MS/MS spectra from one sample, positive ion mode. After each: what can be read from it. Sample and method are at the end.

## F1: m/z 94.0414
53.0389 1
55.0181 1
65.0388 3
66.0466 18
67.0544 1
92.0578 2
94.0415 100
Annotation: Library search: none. Formula: undetermined. Losses from the precursor: CO to 66.0466. Low-mass fragments fit 65.0388 C5H5+, 53.0389 C4H5+. tR 847 s.

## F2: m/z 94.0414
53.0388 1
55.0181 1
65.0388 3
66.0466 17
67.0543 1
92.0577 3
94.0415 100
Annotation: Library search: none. Formula: undetermined. Losses from the precursor: CO to 66.0466. Low-mass fragments fit 65.0388 C5H5+, 53.0388 C4H5+. tR 869 s.

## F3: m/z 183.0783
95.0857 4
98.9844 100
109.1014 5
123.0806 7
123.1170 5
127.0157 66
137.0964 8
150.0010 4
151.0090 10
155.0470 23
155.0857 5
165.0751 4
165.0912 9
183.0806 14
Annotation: [M+H]+ of C6H15O4P; probably Triethyl phosphate, CCOP(=O)(OCC)OCC or a near isomer. tR 851 s.
Peaks:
m/z 155.0470 C4H12O4P+
m/z 127.0157 C2H8O4P+
m/z 98.9844 H4O4P+
Ranked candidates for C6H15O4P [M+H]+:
Triethyl phosphate, CCOP(=O)(OCC)OCC, p=50%
something else, p=50%

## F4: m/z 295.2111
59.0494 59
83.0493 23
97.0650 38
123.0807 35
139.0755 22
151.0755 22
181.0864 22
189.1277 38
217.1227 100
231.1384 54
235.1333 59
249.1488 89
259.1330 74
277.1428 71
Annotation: Tentative composition C14H31O6+. tR 847 s.

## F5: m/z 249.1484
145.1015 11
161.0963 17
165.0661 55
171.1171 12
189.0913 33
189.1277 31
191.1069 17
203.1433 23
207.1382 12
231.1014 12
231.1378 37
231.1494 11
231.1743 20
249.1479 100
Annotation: Likely formula C15H20O3 ([M+H]+, ion C15H21O3+). tR 874 s.
Peaks:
m/z 249.1479 C15H21O3+ (precursor)
m/z 231.1378 C15H19O2+
m/z 207.1382 C13H19O2+
m/z 203.1433 C14H19O+
m/z 191.1069 C12H15O2+
m/z 189.1277 C13H17O+
m/z 189.0913 C12H13O2+
m/z 171.1171 C13H15+
m/z 161.0963 C11H13O+
m/z 145.1015 C11H13+

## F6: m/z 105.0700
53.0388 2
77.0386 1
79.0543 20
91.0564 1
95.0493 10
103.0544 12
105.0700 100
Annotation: The ion is C8H9+. tR 865 s.

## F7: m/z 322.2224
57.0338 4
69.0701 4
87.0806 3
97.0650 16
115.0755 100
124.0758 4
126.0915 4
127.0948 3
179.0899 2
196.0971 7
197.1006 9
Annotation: Likely formula C15H28O6 ([M+NH4]+, ion C15H32NO6+). tR 840 s.
Peaks:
m/z 115.0755 C6H11O2+
m/z 97.0650 C6H9O+
m/z 69.0701 C5H9+
m/z 57.0338 C3H5O+

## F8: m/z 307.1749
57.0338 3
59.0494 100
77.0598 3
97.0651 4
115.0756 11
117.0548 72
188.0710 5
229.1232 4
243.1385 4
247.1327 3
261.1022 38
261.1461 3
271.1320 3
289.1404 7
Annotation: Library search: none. Formula: undetermined. Low-mass fragments fit 117.0548 C5H9O3+, 115.0756 C6H11O2+, 59.0494 C3H7O+. tR 835 s.

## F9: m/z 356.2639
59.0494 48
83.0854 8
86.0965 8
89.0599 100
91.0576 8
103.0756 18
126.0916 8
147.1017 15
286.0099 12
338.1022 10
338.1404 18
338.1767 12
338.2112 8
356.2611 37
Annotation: Tentative composition C16H38NO7+. tR 869 s.
Peaks:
m/z 356.2611 C16H38NO7+ (precursor)
m/z 147.1017 C7H15O3+
m/z 126.0916 C7H12NO+
m/z 103.0756 C5H11O2+
m/z 89.0599 C4H9O2+
m/z 86.0965 C5H12N+
m/z 83.0854 C6H11+
m/z 59.0494 C3H7O+

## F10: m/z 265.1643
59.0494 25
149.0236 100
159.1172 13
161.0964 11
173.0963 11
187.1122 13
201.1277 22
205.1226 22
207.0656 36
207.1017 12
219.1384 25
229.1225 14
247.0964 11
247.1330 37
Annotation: Tentative composition C12H25O6+. The call may need more than this one scan. Much of the strong signal is not assigned to this ion. tR 832 s.

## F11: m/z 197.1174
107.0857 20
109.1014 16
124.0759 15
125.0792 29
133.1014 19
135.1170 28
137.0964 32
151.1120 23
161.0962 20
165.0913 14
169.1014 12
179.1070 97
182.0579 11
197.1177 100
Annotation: Tentatively Loliolide, CC1(C)CC(O)CC2(C)OC(=O)C=C12 (C11H16O3, [M+H]+). Likely class: Benzofurans. tR 838 s.
Peaks:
m/z 197.1177 C11H17O3+ (precursor)
m/z 179.1070 C11H15O2+
m/z 165.0913 C10H13O2+
m/z 161.0962 C11H13O+
m/z 151.1120 C10H15O+
m/z 137.0964 C9H13O+
m/z 135.1170 C10H15+
m/z 133.1014 C10H13+
m/z 109.1014 C8H13+
m/z 107.0857 C8H11+
Ranked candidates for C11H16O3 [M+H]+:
Loliolide, CC1(C)CC(O)CC2(C)OC(=O)C=C12, p=67%
something else, p=33%

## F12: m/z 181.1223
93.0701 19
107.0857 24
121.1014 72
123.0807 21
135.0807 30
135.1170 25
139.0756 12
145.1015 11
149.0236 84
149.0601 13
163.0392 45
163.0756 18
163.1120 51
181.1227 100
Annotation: The ion is C11H17O2+. tR 865 s.
Peaks:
m/z 181.1227 C11H17O2+ (precursor)
m/z 163.1120 C11H15O+
m/z 145.1015 C11H13+
m/z 139.0756 C8H11O2+
m/z 135.1170 C10H15+
m/z 135.0807 C9H11O+
m/z 123.0807 C8H11O+
m/z 121.1014 C9H13+
m/z 107.0857 C8H11+
m/z 93.0701 C7H9+

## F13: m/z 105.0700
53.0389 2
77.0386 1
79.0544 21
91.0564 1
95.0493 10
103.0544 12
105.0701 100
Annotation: The ion is C8H9+. tR 833 s.

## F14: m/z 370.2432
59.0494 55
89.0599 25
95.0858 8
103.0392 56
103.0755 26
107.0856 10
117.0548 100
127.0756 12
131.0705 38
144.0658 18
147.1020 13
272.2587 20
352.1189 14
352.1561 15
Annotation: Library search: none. Formula candidates: C16H36NO8+ (score 0.31, explains 77%). Low-mass fragments fit 147.1020 C7H15O3+, 144.0658 C6H10NO3+, 131.0705 C6H11O3+, 127.0756 C7H11O2+, 117.0548 C5H9O3+, 107.0856 C8H11+, 103.0755 C5H11O2+, 103.0392 C4H7O3+, 95.0858 C7H11+, 89.0599 C4H9O2+, 59.0494 C3H7O+. Commonly read as 89.0599 (polyethylene glycol unit), though other structures fit. tR 865 s.

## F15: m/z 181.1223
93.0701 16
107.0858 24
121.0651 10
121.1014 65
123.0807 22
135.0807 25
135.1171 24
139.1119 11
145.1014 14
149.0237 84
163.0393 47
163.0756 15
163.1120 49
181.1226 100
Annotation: The ion is C11H17O2+. tR 854 s.
Peaks:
m/z 181.1226 C11H17O2+ (precursor)
m/z 163.1120 C11H15O+
m/z 145.1014 C11H13+
m/z 139.1119 C9H15O+
m/z 135.1171 C10H15+
m/z 135.0807 C9H11O+
m/z 123.0807 C8H11O+
m/z 121.1014 C9H13+
m/z 121.0651 C8H9O+
m/z 107.0858 C8H11+
m/z 93.0701 C7H9+

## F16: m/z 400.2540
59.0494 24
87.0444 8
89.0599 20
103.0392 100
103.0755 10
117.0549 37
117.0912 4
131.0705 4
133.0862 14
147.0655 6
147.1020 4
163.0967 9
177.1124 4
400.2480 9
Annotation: Tentatively CCOC(=O)COCCOCCOCCOCCOCCOCCOC or a related isomer (C17H34O9, [M+NH4]+). Likely class: Carboxylic acids and derivatives. tR 832 s.
Peaks:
m/z 163.0967 C7H15O4+
m/z 147.1020 C7H15O3+
m/z 147.0655 C6H11O4+
m/z 133.0862 C6H13O3+
m/z 117.0912 C6H13O2+
m/z 117.0549 C5H9O3+
m/z 103.0755 C5H11O2+
m/z 103.0392 C4H7O3+
m/z 89.0599 C4H9O2+
m/z 87.0444 C4H7O2+
m/z 59.0494 C3H7O+
Ranked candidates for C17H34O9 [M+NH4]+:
CCOCCOCCOCCOCCOCCOCCOCC(=O)OC, p=14%
CCOC(=O)COCCOCCOCCOCCOCCOCCOC, p=12%
something else, p=74%

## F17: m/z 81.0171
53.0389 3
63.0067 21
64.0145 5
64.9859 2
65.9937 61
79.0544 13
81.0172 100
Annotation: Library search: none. Formula: undetermined. Losses from the precursor: H2O to 63.0067. tR 842 s.

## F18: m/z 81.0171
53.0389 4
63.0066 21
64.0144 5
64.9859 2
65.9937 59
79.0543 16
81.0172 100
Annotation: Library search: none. Formula: undetermined. Losses from the precursor: H2O to 63.0066. tR 875 s.

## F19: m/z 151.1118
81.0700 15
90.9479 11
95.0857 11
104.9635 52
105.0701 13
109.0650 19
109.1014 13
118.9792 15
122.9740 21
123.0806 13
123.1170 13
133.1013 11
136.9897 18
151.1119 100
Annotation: Tentative composition C10H15O+. tR 834 s.
Peaks:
m/z 151.1119 C10H15O+ (precursor)
m/z 133.1013 C10H13+
m/z 123.1170 C9H15+
m/z 123.0806 C8H11O+
m/z 109.1014 C8H13+
m/z 109.0650 C7H9O+
m/z 105.0701 C8H9+
m/z 95.0857 C7H11+
m/z 81.0700 C6H9+

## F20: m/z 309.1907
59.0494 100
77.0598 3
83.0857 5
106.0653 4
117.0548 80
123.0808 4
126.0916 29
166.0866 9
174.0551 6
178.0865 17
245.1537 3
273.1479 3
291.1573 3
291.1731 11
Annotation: Likely formula C14H28O7 ([M+H]+, ion C14H29O7+). This scan alone may not settle the call. tR 861 s.
Peaks:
m/z 117.0548 C5H9O3+
m/z 83.0857 C6H11+
m/z 59.0494 C3H7O+
Ranked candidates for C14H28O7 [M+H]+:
CC(CO)OCC(C)OCC(C)OCC(C)OCC(=O)O, p=20%
CC(O)COC(C)COC(C)COC(C)COC(=O)CO (in silico), p=6%
something else, p=74%

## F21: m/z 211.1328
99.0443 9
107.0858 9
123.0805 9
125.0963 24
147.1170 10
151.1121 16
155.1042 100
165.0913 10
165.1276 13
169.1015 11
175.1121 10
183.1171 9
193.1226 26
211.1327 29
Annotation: Likely formula C12H18O3 ([M+H]+, ion C12H19O3+). tR 832 s.

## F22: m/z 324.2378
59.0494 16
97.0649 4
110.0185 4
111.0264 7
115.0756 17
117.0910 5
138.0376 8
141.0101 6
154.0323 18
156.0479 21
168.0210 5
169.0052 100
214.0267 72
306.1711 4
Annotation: The ion is C15H34NO6+. This scan alone may not settle the call. Much of the strong signal is not assigned to this ion. tR 866 s.

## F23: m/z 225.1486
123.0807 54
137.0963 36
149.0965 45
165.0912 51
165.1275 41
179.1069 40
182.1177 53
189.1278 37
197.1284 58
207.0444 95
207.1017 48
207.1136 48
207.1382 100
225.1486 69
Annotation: Likely formula C13H20O3 ([M+H]+, ion C13H21O3+). tR 847 s.
Peaks:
m/z 225.1486 C13H21O3+ (precursor)
m/z 207.1382 C13H19O2+
m/z 189.1278 C13H17O+
m/z 179.1069 C11H15O2+
m/z 165.1275 C11H17O+
m/z 165.0912 C10H13O2+
m/z 149.0965 C10H13O+
m/z 137.0963 C9H13O+
m/z 123.0807 C8H11O+

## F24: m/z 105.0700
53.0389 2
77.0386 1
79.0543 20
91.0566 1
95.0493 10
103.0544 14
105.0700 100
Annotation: The ion is C8H9+. tR 844 s.

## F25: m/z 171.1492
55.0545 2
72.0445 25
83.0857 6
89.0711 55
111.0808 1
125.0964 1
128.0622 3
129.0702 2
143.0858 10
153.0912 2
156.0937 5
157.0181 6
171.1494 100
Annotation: Tentatively 3-Cyclohexyl-1,1-dimethylurea, CN(C)C(=O)NC1CCCCC1 or a related isomer (C9H18N2O, [M+H]+). tR 863 s.
Peaks:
m/z 171.1494 C9H19N2O+ (precursor)
m/z 89.0711 C3H9N2O+
m/z 83.0857 C6H11+
m/z 72.0445 C3H6NO+
Ranked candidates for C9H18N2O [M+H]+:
3-Cyclohexyl-1,1-dimethylurea, CN(C)C(=O)NC1CCCCC1, p=32%
something else, p=68%

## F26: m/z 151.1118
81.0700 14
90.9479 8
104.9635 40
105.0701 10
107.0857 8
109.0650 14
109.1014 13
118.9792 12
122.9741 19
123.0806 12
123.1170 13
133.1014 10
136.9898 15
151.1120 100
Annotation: Tentative composition C10H15O+. tR 857 s.
Peaks:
m/z 151.1120 C10H15O+ (precursor)
m/z 133.1014 C10H13+
m/z 123.1170 C9H15+
m/z 123.0806 C8H11O+
m/z 109.1014 C8H13+
m/z 109.0650 C7H9O+
m/z 107.0857 C8H11+
m/z 105.0701 C8H9+
m/z 81.0700 C6H9+

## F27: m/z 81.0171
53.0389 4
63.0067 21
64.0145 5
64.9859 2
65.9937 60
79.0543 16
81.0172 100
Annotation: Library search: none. Formula: undetermined. Losses from the precursor: H2O to 63.0067. tR 864 s.

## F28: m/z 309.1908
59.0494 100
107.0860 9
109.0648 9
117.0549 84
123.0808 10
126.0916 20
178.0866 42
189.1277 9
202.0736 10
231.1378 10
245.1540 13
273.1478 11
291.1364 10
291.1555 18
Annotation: Likely formula C14H28O7 ([M+H]+, ion C14H29O7+). This scan alone may not settle the call. tR 872 s.
Peaks:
m/z 189.1277 C13H17O+
m/z 123.0808 C8H11O+
m/z 117.0549 C5H9O3+
m/z 109.0648 C7H9O+
m/z 107.0860 C8H11+
m/z 59.0494 C3H7O+
Ranked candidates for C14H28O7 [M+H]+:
CC(CO)OCC(C)OCC(C)OCC(C)OCC(=O)O, p=18%
CC(O)COC(C)COC(C)COC(C)COC(=O)CO (in silico), p=5%
something else, p=77%

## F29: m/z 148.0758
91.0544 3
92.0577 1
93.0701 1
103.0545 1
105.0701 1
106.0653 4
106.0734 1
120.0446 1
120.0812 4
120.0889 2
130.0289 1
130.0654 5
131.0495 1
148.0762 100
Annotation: The ion is C9H10NO+. This scan alone may not settle the call. tR 856 s.
Peaks:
m/z 148.0762 C9H10NO+ (precursor)
m/z 131.0495 C9H7O+
m/z 130.0654 C9H8N+
m/z 120.0812 C8H10N+
m/z 120.0446 C7H6NO+
m/z 106.0653 C7H8N+
m/z 105.0701 C8H9+
m/z 103.0545 C8H7+
m/z 93.0701 C7H9+
m/z 91.0544 C7H7+

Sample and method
MS platform: Q Exactive HF
Preparation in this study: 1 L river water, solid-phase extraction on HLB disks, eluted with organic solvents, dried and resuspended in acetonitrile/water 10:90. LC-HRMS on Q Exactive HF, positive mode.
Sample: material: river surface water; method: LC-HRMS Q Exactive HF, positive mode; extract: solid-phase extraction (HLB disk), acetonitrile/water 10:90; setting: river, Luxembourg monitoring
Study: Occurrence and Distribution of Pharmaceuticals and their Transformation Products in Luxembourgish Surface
